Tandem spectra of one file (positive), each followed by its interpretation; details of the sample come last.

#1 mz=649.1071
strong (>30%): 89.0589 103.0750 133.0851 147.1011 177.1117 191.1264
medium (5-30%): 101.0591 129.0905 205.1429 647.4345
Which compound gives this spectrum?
Fragments with one fitting formula: 147.1011 C7H15O3+, 129.0905 C7H13O2+, 103.0750 C5H11O2+, 89.0589 C4H9O2+. Elutes at 6.9 min.

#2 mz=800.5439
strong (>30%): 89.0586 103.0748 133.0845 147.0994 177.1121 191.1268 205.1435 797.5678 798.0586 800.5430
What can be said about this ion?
Fragments with one fitting formula: 89.0586 C4H9O2+. Elutes at 6.9 min.

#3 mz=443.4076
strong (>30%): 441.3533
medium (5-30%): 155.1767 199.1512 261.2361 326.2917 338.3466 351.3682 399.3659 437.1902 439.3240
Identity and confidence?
Unknown. Elutes at 8.0 min.

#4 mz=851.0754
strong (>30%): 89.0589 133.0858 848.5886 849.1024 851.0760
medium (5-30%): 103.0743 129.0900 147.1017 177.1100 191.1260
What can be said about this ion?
Fragments with one fitting formula: 133.0858 C6H13O3+, 89.0589 C4H9O2+. Elutes at 7.0 min.

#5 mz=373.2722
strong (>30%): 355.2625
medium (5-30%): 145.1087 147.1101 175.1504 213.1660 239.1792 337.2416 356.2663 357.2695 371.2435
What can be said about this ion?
C24H37O3+; most likely C24H36O3 as [M+H]+. No structure assigned. Likely class: Steroids and steroid derivatives. Estimated probability 0.71. Elutes at 10.0 min.
Peak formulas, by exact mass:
  239.1792: C18H23+
  355.2625: C24H35O2+ (loss of H2O)

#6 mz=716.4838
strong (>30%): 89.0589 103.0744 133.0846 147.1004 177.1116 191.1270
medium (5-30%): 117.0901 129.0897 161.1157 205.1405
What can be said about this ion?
Fragments with one fitting formula: 89.0589 C4H9O2+. Elutes at 7.0 min.

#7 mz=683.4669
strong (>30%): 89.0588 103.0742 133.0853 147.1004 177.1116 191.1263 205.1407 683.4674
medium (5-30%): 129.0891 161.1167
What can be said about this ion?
Fragments with one fitting formula: 161.1167 C8H17O3+, 133.0853 C6H13O3+, 89.0588 C4H9O2+. Elutes at 7.0 min.

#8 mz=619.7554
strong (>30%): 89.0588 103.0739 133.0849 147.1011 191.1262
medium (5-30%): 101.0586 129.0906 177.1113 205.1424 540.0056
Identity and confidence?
Fragments with one fitting formula: 147.1011 C7H15O3+, 129.0906 C7H13O2+, 89.0588 C4H9O2+. Elutes at 7.0 min.

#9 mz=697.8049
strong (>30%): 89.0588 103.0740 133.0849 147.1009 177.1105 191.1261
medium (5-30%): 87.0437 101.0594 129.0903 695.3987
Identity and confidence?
Fragments with one fitting formula: 147.1009 C7H15O3+, 101.0594 C5H9O2+, 89.0588 C4H9O2+, 87.0437 C4H7O2+. Elutes at 7.0 min.

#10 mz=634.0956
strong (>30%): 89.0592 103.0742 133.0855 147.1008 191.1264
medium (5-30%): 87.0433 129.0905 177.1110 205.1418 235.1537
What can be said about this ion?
Fragments with one fitting formula: 147.1008 C7H15O3+, 133.0855 C6H13O3+, 129.0905 C7H13O2+, 89.0592 C4H9O2+, 87.0433 C4H7O2+. Elutes at 7.0 min.

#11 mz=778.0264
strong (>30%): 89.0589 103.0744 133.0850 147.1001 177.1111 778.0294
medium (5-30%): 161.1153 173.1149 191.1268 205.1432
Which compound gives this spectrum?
Fragments with one fitting formula: 89.0589 C4H9O2+. Elutes at 7.0 min.

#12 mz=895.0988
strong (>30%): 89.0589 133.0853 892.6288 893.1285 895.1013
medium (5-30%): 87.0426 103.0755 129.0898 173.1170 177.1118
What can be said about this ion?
Fragments with one fitting formula: 173.1170 C9H17O3+, 133.0853 C6H13O3+, 103.0755 C5H11O2+, 89.0589 C4H9O2+, 87.0426 C4H7O2+. Elutes at 7.0 min.

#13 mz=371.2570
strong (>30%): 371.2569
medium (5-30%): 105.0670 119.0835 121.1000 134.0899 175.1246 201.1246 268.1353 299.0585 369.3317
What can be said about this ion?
Fragments with one fitting formula: 121.1000 C9H13+. Elutes at 9.2 min.

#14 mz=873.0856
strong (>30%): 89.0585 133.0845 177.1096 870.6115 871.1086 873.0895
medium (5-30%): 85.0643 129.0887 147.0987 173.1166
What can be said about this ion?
Fragments with one fitting formula: 173.1166 C9H17O3+, 89.0585 C4H9O2+. Elutes at 7.0 min.

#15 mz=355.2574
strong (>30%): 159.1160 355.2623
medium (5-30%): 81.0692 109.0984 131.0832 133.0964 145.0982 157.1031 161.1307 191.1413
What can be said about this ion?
Fragments with one fitting formula: 161.1307 C12H17+, 81.0692 C6H9+. Elutes at 9.0 min.

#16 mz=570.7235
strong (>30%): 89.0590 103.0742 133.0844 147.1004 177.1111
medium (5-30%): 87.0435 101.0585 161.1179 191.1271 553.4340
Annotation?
Fragments with one fitting formula: 89.0590 C4H9O2+, 87.0435 C4H7O2+. Elutes at 7.0 min.

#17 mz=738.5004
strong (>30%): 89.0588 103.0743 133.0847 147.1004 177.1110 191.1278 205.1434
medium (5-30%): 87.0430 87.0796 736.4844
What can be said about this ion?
Fragments with one fitting formula: 89.0588 C4H9O2+, 87.0430 C4H7O2+. Candidate ion formulas, none certain: C37H72NO13+ 0.25. Elutes at 7.0 min.

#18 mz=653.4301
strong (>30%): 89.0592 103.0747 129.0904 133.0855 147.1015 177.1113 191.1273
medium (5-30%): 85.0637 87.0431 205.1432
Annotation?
Fragments with one fitting formula: 147.1015 C7H15O3+, 133.0855 C6H13O3+, 129.0904 C7H13O2+, 89.0592 C4H9O2+, 87.0431 C4H7O2+. Candidate ion formulas, none certain: C35H62N2O7P+ 0.09. Elutes at 7.0 min.

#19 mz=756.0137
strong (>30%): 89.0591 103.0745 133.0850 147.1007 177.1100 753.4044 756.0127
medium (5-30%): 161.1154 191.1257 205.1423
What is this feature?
Fragments with one fitting formula: 89.0591 C4H9O2+. Elutes at 7.0 min.

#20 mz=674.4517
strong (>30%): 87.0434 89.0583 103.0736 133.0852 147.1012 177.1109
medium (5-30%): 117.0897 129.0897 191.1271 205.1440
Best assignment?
Fragments with one fitting formula: 147.1012 C7H15O3+, 89.0583 C4H9O2+, 87.0434 C4H7O2+. Elutes at 7.0 min.

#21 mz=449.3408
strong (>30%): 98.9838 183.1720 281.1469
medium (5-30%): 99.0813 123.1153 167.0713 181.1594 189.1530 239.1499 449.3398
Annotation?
Fragments with one fitting formula: 123.1153 C9H15+. Elutes at 7.4 min.

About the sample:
Organism or sample type: Homo sapiens
MS platform: maXis
Study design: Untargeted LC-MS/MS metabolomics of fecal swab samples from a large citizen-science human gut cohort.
Material: feces
Extract: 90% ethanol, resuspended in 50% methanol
Dataset: AmericanGut3K dataset
Accession: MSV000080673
